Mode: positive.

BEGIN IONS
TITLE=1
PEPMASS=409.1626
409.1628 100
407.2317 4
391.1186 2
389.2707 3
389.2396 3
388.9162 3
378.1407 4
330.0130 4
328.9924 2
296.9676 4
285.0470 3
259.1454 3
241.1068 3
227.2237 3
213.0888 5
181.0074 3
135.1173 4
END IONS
Best ion formula, uncertain: C22H26NaO6+. This scan alone may not settle the call. RT 306 s.

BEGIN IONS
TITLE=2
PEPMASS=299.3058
299.3028 100 C18H39N2O+ (precursor)
282.2842 11
269.2628 11
268.2638 75 C17H34NO+ (CH5N lost)
220.0274 10
129.0556 11
END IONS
C18H39N2O+; most likely C18H38N2O as [M+H]+. No structure assigned. Confidence 0.89. RT 315 s.

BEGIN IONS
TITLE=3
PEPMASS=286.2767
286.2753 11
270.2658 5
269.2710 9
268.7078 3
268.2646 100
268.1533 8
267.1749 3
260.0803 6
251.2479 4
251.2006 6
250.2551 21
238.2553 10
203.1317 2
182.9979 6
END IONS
Precursor loses H2O to 268.2646, 2 H2O to 250.2551. RT 312 s.

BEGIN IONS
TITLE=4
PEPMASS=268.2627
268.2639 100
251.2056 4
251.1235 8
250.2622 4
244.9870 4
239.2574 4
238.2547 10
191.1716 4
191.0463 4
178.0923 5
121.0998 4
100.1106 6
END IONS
Best ion formula, uncertain: C17H34NO+. RT 313 s.

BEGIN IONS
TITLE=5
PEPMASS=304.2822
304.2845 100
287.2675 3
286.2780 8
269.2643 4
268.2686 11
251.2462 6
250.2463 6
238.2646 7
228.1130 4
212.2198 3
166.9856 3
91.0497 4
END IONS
Best ion formula, uncertain: C17H38NO3+. This scan alone may not settle the call. RT 303 s.

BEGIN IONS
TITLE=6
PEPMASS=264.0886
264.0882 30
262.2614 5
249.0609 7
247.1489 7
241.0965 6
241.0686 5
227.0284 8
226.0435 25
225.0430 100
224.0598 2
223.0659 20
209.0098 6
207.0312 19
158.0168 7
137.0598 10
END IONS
Reads as siloxane background ion. Confidence 0.95. RT 296 s.

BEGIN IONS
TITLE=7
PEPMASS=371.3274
371.3285 23 C21H43N2O3+ (precursor)
270.2696 2
269.2679 23
268.2639 100 C17H34NO+
145.0466 2
END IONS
Best ion formula, uncertain: C21H43N2O3+. Confidence 0.77. RT 318 s.

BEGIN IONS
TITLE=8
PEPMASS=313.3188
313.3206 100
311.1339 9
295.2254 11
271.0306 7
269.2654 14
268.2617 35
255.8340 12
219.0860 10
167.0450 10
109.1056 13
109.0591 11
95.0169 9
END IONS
Best ion formula, uncertain: C19H41N2O+. This scan alone may not settle the call. RT 316 s.

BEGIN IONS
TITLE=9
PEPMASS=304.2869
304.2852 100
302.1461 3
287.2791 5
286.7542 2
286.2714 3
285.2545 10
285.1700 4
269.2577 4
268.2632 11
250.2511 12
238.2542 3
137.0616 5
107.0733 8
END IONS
Ion formula C17H38NO3+; adduct and structure open. This scan alone may not settle the call. RT 304 s.

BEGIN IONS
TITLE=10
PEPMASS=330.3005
314.2903 9
313.2982 12
312.2904 40 C19H38NO2+ (H2O lost)
312.2100 5
296.2696 5
295.2821 40
294.2805 100 C19H36NO+ (2 H2O lost)
293.2711 11
292.2751 8
277.2491 23
277.1647 6
275.1326 10
271.2047 12
270.1763 5
266.2730 8
265.2725 12
264.2697 7 C18H34N+ (CH6O3 lost)
262.2591 3
229.2280 6
211.2099 6
174.9836 8
126.0962 8
123.1179 10 C9H15+
112.0766 9 C6H10NO+
107.0820 7
85.1018 5 C6H13+
END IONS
Ion formula C19H40NO3+; adduct and structure open. This scan alone may not settle the call. Confidence 0.94. RT 309 s.

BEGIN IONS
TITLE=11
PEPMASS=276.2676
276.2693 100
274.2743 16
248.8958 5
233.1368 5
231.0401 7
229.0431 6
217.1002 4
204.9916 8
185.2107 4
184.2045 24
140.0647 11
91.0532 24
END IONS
Ion formula C19H34N+; adduct and structure open. RT 305 s.

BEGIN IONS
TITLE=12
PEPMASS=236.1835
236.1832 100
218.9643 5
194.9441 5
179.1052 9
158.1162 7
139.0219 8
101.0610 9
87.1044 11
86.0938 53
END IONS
Ion formula C14H23N2O+; adduct and structure open. The selected precursor is its M+1 isotope peak. RT 308 s.

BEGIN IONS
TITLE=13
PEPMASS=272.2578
257.1421 2
255.2503 17
254.3043 3
254.2475 100 C16H32NO+ (H2O lost)
236.2345 3
233.1108 3
224.2353 6 C15H30N+ (CH4O2 lost)
183.1750 5 C12H23O+ (C4H11NO lost)
178.9158 2
178.8907 5
111.1031 3
END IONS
Tentatively the lipid SPB 16:1;O2 (C16H33NO2, [M+H]+). Confidence 0.50. RT 297 s.

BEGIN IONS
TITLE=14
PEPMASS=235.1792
235.1808 100 C14H23N2O+ (precursor)
217.1057 1
165.1690 1
155.1070 2
120.0524 2
88.9557 2
86.0963 16 C5H12N+
END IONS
Best ion formula, uncertain: C14H23N2O+. Confidence 0.70. RT 307 s.

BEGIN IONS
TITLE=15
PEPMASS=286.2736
286.2749 12 C17H36NO2+ (precursor)
271.1269 3
269.2674 25
268.2649 100 C17H34NO+ (H2O lost)
267.1910 3
254.1516 4
252.2330 3
250.2551 7
238.2540 11 C16H32N+ (CH4O2 lost)
233.2230 4
197.1885 8 C13H25O+ (C4H11NO lost)
196.1990 3
END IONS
[M+H]+ of C17H35NO2; a weak lead is 1-aminoheptadec-3-ene-1,2-diol, CCCCCCCCCCCCCC=CC(O)C(N)O or something close to it. Confidence 0.52. RT 314 s.

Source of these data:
Sample origin: Homo sapiens
Instrument: maXis
Preparation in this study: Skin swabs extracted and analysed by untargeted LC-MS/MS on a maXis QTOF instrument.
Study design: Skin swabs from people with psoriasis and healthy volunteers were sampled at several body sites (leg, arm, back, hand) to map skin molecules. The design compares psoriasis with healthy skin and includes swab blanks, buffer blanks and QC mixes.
Material: skin swab
Clinical group: psoriasis
Study: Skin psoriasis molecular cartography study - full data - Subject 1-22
